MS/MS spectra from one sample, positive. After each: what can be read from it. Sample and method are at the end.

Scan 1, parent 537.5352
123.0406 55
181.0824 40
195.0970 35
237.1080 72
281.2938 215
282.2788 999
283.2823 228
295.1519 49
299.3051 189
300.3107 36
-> Tentatively N-[2-(hexadecanoylamino)ethyl]hexadecanamide, CCCCCCCCCCCCCCCC(=O)NCCNC(=O)CCCCCCCCCCCCCCC or a related isomer (C34H68N2O2, [M+H]+). Class: Fatty Acyls. (p = 0.64). tR 11.3 min.
Chance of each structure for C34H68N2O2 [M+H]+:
  64% N-[2-(hexadecanoylamino)ethyl]hexadecanamide, CCCCCCCCCCCCCCCC(=O)NCCNC(=O)CCCCCCCCCCCCCCC
  36% something else
Peaks:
  299.3051 C18H39N2O+
  282.2788 C18H36NO+
  281.2938 C18H37N2+

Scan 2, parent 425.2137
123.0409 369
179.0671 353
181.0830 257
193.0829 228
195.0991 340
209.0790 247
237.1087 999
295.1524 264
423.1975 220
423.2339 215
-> C20H34NaO8+; most likely C20H34O8 as [M+Na]+. No structure assigned. (p = 0.88). tR 10.3 min.
Peaks:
  209.0790 C11H13O4+
  179.0671 C8H12NaO3+
  123.0409 C5H8NaO2+

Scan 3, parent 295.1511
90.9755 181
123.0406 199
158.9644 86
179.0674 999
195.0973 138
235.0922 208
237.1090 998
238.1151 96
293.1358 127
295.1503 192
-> Ion formula probably C14H24NaO5+. (p = 0.80). tR 11.3 min.
Chance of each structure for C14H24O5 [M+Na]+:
  16% 1,2-bis[(4S)-2,2-dimethyl-1,3-dioxolan-4-yl]but-3-en-2-ol, C=CC(O)(CC1COC(C)(C)O1)C1COC(C)(C)O1
  84% something else
Peaks:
  295.1503 C14H24NaO5+ precursor
  235.0922 C11H16NaO4+ loss of C3H8O
  195.0973 C9H16NaO3+
  179.0674 C8H12NaO3+
  123.0406 C5H8NaO2+

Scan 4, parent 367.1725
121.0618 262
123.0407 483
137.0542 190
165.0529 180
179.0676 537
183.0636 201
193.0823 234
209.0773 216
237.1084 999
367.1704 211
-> C17H28NaO7+; most likely C17H28O7 as [M+Na]+. No structure assigned. This scan alone may not settle the call. (p = 0.78). tR 10.6 min.
Peaks:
  367.1704 C17H28NaO7+ precursor
  209.0773 C9H14NaO4+
  193.0823 C9H14NaO3+
  183.0636 C9H11O4+
  165.0529 C9H9O3+
  123.0407 C5H8NaO2+
  121.0618 C6H10NaO+

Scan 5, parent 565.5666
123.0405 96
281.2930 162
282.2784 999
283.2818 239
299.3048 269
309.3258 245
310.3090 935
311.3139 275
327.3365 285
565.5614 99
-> Likely N-[2-(hexadecanoylamino)ethyl]octadecanamide, CCCCCCCCCCCCCCCCCC(=O)NCCNC(=O)CCCCCCCCCCCCCCC or a close isomer (C36H72N2O2, [M+H]+). (p = 0.72). tR 9.1 min.
Chance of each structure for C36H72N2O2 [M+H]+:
  72% N-[2-(hexadecanoylamino)ethyl]octadecanamide, CCCCCCCCCCCCCCCCCC(=O)NCCNC(=O)CCCCCCCCCCCCCCC
  28% something else
Peaks:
  565.5614 C36H73N2O2+ precursor
  327.3365 C20H43N2O+
  310.3090 C20H40NO+
  309.3258 C20H41N2+
  299.3048 C18H39N2O+
  282.2784 C18H36NO+
  281.2930 C18H37N2+

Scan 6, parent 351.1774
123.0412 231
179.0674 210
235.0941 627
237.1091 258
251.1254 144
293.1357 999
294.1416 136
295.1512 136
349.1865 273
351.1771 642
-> C17H28NaO6+; most likely C17H28O6 as [M+Na]+. No structure assigned. (p = 0.82). tR 10.1 min.
Peaks:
  351.1771 C17H28NaO6+ precursor
  235.0941 C11H16NaO4+
  123.0412 C5H8NaO2+

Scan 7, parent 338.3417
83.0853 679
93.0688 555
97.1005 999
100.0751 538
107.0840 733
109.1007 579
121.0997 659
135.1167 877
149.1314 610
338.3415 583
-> C22H44NO+; most likely C22H43NO as [M+H]+. No structure assigned. Class: Fatty Acyls. (p = 0.96). tR 9.6 min.
Peaks:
  338.3415 C22H44NO+ precursor
  149.1314 C11H17+
  135.1167 C10H15+
  121.0997 C9H13+
  109.1007 C8H13+
  107.0840 C8H11+
  100.0751 C5H10NO+
  97.1005 C7H13+
  93.0688 C7H9+
  83.0853 C6H11+

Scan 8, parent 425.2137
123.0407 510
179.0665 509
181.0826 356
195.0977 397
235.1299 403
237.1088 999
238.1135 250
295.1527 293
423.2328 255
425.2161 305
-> C20H34NaO8+; most likely C20H34O8 as [M+Na]+. No structure assigned. (p = 0.89). tR 11.3 min.
Peaks:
  425.2161 C20H34NaO8+ precursor
  295.1527 C16H23O5+
  195.0977 C9H16NaO3+
  181.0826 C8H14NaO3+
  179.0665 C8H12NaO3+
  123.0407 C5H8NaO2+

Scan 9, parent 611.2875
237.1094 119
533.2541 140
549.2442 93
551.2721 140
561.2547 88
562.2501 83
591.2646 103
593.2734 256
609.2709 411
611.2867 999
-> Ion formula probably C35H39N4O6+. Class: Tetrapyrroles and derivatives. (p = 0.85). tR 7.9 min.
Chance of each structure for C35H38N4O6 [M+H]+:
  15% CCc1c2[nH]c(c1C)C=C1NC(=C3c4[nH]c(c(C)c4C(=O)C3C(=O)OC)C=c3[nH]c(c(C=O)c3CC)=C2)C(CCC(=O)O)C1C
  85% something else
Peaks:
  611.2867 C35H39N4O6+ precursor
  593.2734 C35H37N4O5+ loss of H2O
  549.2442 C33H33N4O4+ loss of C2H6O2
  533.2541 C33H33N4O3+ loss of C2H6O3
  237.1094 C13H17O4+

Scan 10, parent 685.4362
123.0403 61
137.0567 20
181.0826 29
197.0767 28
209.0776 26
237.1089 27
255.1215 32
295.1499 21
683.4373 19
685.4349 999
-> Ion formula probably C42H63NaO4P+. This ion alone may not settle the call. tR 10.9 min.

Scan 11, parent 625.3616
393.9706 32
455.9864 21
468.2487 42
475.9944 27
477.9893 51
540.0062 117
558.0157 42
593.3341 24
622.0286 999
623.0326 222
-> The ion is C34H49N4O7+. This scan alone may not settle the call. Much of the strong signal is not assigned to this ion. tR 4.2 min.

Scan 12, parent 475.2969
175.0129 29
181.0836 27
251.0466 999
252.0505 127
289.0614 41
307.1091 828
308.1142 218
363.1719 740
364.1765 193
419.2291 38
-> C28H44O4P+; most likely C28H43O4P as [M+H]+. No structure assigned. Class: Organic phosphoric acids and derivatives. (p = 0.90). tR 8.0 min.
Chance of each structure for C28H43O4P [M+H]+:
  30% bis(2,4-ditert-butylphenyl) hydrogen phosphate, CC(C)(C)c1ccc(OP(=O)(O)Oc2ccc(C(C)(C)C)cc2C(C)(C)C)c(C(C)(C)C)c1
  7% bis(2,6-ditert-butylphenyl) hydrogen phosphate, CC(C)(C)c1cccc(C(C)(C)C)c1OP(=O)(O)Oc1c(C(C)(C)C)cccc1C(C)(C)C
  4% CC(C)(C)CC(C)(C)c1ccc(OP(=O)(O)Oc2ccc(C(C)(C)CC(C)(C)C)cc2)cc1
  3% bis(3,5-ditert-butylphenyl) hydrogen phosphate, CC(C)(C)c1cc(OP(=O)(O)Oc2cc(C(C)(C)C)cc(C(C)(C)C)c2)cc(C(C)(C)C)c1
  56% something else
Peaks:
  363.1719 C20H28O4P+
  307.1091 C16H20O4P+

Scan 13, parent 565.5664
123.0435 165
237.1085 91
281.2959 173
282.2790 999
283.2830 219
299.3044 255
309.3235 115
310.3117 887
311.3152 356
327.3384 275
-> Likely N-[2-(hexadecanoylamino)ethyl]octadecanamide, CCCCCCCCCCCCCCCCCC(=O)NCCNC(=O)CCCCCCCCCCCCCCC or a close isomer (C36H72N2O2, [M+H]+). (p = 0.71). tR 9.1 min.
Chance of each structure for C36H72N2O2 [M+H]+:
  71% N-[2-(hexadecanoylamino)ethyl]octadecanamide, CCCCCCCCCCCCCCCCCC(=O)NCCNC(=O)CCCCCCCCCCCCCCC
  29% something else
Peaks:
  309.3235 C20H41N2+
  299.3044 C18H39N2O+
  282.2790 C18H36NO+
  281.2959 C18H37N2+
  123.0435 C7H7O2+

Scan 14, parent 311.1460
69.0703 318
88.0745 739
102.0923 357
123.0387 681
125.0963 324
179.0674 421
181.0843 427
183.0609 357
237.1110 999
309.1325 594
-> Ion formula probably C14H24NaO6+. This scan alone may not settle the call. (p = 0.80). tR 9.2 min.
Peaks:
  237.1110 C13H17O4+ loss of CH7NaO2
  183.0609 C7H12NaO4+
  181.0843 C10H13O3+
  179.0674 C8H12NaO3+
  125.0963 C8H13O+
  69.0703 C5H9+

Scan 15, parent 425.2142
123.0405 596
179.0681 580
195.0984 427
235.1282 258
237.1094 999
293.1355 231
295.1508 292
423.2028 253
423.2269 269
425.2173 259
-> C20H34NaO8+; most likely C20H34O8 as [M+Na]+. No structure assigned. (p = 0.90). tR 10.9 min.
Peaks:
  293.1355 C14H22NaO5+
  235.1282 C12H20NaO3+
  123.0405 C5H8NaO2+

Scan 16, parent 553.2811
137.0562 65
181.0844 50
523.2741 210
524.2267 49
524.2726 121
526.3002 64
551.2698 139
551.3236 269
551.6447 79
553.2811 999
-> No confident match or formula. tR 6.9 min.

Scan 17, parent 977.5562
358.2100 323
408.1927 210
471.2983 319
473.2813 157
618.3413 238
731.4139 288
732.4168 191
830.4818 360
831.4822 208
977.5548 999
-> Tentatively Cyclolinopeptide E, CCC(C)C1NC(=O)C(Cc2ccccc2)NC(=O)C(C(C)CC)NC(=O)C2CCCN2C(=O)C(Cc2ccccc2)NC(=O)C(C(C)C)NC(=O)C(C(C)CC)NC(=O)C(CC[S+](C)[O-])NC1=O or a related isomer (C51H76N8O9S, [M+H]+). Class: Carboxylic acids and derivatives. This scan alone may not settle the call. (p = 0.52). tR 6.2 min.
Chance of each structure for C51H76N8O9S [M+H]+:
  30% CCC(C)C1N=C(O)C(Cc2ccccc2)N=C(O)C(CC(C)C)N=C(O)C2CCCN2C(=O)C(Cc2ccccc2)N=C(O)C(C(C)C)N=C(O)C(CC(C)C)N=C(O)C(CC[S+](C)[O-])N=C1O
  8% Cyclolinopeptide E, CCC(C)C1NC(=O)C(Cc2ccccc2)NC(=O)C(C(C)CC)NC(=O)C2CCCN2C(=O)C(Cc2ccccc2)NC(=O)C(C(C)C)NC(=O)C(C(C)CC)NC(=O)C(CC[S+](C)[O-])NC1=O
  62% something else

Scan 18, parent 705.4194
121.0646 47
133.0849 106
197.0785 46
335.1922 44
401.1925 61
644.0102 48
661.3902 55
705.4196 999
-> Ion formula probably C32H65O16+. This scan alone may not settle the call. (p = 0.70). tR 6.9 min.
Chance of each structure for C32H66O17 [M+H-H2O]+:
  30% HO-PEG16-OH, OCCOCCOCCOCCOCCOCCOCCOCCOCCOCCOCCOCCOCCOCCOCCOCCO
  70% something else
Peaks:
  705.4196 C32H65O16+ precursor
  661.3902 C30H61O15+ loss of C2H4O
  197.0785 C10H13O4+
  133.0849 C6H13O3+
  121.0646 C8H9O+

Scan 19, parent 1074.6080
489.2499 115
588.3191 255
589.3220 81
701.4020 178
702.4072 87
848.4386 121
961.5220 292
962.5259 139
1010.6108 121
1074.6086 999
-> Tentatively CCC(C)C1N=C(O)C(CC(C)C)N=C(O)C(CC[S+](C)[O-])N=C(O)C(C(C)CC)N=C(O)C(C(C)C)N=C(O)C(Cc2ccccc2)N=C(O)C(Cc2ccccc2)N=C(O)C2CCCN2C(=O)C2CCCN2C1=O or a related isomer (C56H83N9O10S, [M+H]+). Class: Carboxylic acids and derivatives. This scan alone may not settle the call. (p = 0.51). tR 6.0 min.
Chance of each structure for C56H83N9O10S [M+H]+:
  35% CCC(C)C1N=C(O)C(CC(C)C)N=C(O)C(CC[S+](C)[O-])N=C(O)C(C(C)CC)N=C(O)C(C(C)C)N=C(O)C(Cc2ccccc2)N=C(O)C(Cc2ccccc2)N=C(O)C2CCCN2C(=O)C2CCCN2C1=O
  11% Cyclolinopeptide C, CCC(C)C1NC(=O)C(CC[S+](C)[O-])NC(=O)C(C(C)CC)NC(=O)C(C(C)C)NC(=O)C(Cc2ccccc2)NC(=O)C(Cc2ccccc2)NC(=O)C2CCCN2C(=O)C2CCCN2C(=O)C(C(C)CC)NC1=O
  54% something else

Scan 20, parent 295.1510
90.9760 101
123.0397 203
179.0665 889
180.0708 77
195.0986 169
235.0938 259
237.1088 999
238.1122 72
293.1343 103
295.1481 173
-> Ion formula probably C14H24NaO5+. (p = 0.80). tR 10.8 min.
Chance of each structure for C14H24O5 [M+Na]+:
  16% 1,2-bis[(4S)-2,2-dimethyl-1,3-dioxolan-4-yl]but-3-en-2-ol, C=CC(O)(CC1COC(C)(C)O1)C1COC(C)(C)O1
  84% something else
Peaks:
  295.1481 C14H24NaO5+ precursor
  235.0938 C11H16NaO4+ loss of C3H8O
  179.0665 C8H12NaO3+
  123.0397 C5H8NaO2+

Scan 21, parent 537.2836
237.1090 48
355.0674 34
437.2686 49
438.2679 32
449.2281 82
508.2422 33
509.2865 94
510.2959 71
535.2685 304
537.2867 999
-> Ion formula probably C33H37N4O3+. This scan alone may not settle the call. tR 8.4 min.

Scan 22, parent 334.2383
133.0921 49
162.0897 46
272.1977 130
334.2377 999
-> Ion formula probably C20H32NO3+. (p = 0.81). tR 4.3 min.
Peaks:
  334.2377 C20H32NO3+ precursor
  272.1977 C18H26NO+ loss of C2H6O2
  162.0897 C10H12NO+

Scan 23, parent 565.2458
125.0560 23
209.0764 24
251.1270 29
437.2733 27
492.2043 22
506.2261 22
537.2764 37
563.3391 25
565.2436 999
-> Ion formula probably C33H33N4O5+. This scan alone may not settle the call. tR 7.0 min.

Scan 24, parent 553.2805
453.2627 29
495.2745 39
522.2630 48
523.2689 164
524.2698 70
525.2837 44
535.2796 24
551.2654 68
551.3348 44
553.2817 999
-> Precursor loses CO to 525.2837, CH2O to 523.2689. tR 6.8 min.

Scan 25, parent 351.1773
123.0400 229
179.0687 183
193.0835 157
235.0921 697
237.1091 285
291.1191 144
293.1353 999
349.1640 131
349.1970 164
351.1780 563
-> C17H28NaO6+; most likely C17H28O6 as [M+Na]+. No structure assigned. (p = 0.83). tR 10.6 min.
Peaks:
  351.1780 C17H28NaO6+ precursor
  291.1191 C14H20NaO5+ loss of C3H8O
  235.0921 C11H16NaO4+
  179.0687 C10H11O3+
  123.0400 C5H8NaO2+

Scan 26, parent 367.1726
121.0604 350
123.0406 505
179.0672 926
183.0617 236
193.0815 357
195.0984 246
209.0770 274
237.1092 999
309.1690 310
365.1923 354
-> C17H28NaO7+; most likely C17H28O7 as [M+Na]+. No structure assigned. This scan alone may not settle the call. (p = 0.79). tR 11.1 min.
Peaks:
  309.1690 C17H25O5+ loss of H3NaO2
  209.0770 C9H14NaO4+
  193.0815 C9H14NaO3+
  183.0617 C7H12NaO4+
  179.0672 C8H12NaO3+
  123.0406 C5H8NaO2+
  121.0604 C6H10NaO+

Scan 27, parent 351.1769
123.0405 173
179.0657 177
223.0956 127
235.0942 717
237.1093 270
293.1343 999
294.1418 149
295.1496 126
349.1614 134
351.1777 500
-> C17H28NaO6+; most likely C17H28O6 as [M+Na]+. No structure assigned. (p = 0.84). tR 11.2 min.
Peaks:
  351.1777 C17H28NaO6+ precursor
  235.0942 C11H16NaO4+
  223.0956 C12H15O4+
  179.0657 C8H12NaO3+
  123.0405 C5H8NaO2+

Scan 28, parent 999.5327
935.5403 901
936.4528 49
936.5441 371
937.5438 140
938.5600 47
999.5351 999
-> C51H76N8NaO9S+; most likely C51H76N8O9S as [M+Na]+. No structure assigned. Class: Carboxylic acids and derivatives. (p = 0.85). tR 6.3 min.
Chance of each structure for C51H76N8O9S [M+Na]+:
  43% CCC(C)C1N=C(O)C(Cc2ccccc2)N=C(O)C(CC(C)C)N=C(O)C2CCCN2C(=O)C(Cc2ccccc2)N=C(O)C(C(C)C)N=C(O)C(CC(C)C)N=C(O)C(CC[S+](C)[O-])N=C1O
  10% Cyclolinopeptide E, CCC(C)C1NC(=O)C(Cc2ccccc2)NC(=O)C(C(C)CC)NC(=O)C2CCCN2C(=O)C(Cc2ccccc2)NC(=O)C(C(C)C)NC(=O)C(C(C)CC)NC(=O)C(CC[S+](C)[O-])NC1=O
  47% something else

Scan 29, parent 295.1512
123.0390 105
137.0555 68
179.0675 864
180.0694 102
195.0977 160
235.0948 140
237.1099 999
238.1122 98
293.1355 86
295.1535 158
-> Ion formula probably C14H24NaO5+. tR 10.2 min.

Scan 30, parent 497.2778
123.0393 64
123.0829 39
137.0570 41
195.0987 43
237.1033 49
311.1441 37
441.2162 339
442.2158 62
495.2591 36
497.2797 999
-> Tentatively Cc1c(C)c(S(=O)(=O)NC(N)=NCCCC(N)C(=O)OC(C)(C)C)c(C)c2c1OC(C)(C)CC2 (C24H40N4O5S, [M+H]+). This scan alone may not settle the call. (p = 0.53). tR 8.0 min.
Chance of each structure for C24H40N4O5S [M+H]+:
  53% Cc1c(C)c(S(=O)(=O)NC(N)=NCCCC(N)C(=O)OC(C)(C)C)c(C)c2c1OC(C)(C)CC2
  47% something else
Peaks:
  497.2797 C24H41N4O5S+ precursor
  441.2162 C20H33N4O5S+ loss of C4H8
  237.1033 C12H17N2OS+
  123.0393 C2H7N2O4+

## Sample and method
Species: Ceratotherium simum simum
MS platform: maXis
Preparation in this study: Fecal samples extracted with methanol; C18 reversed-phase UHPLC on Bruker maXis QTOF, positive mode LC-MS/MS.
Material: feces
Extract: methanol
Method: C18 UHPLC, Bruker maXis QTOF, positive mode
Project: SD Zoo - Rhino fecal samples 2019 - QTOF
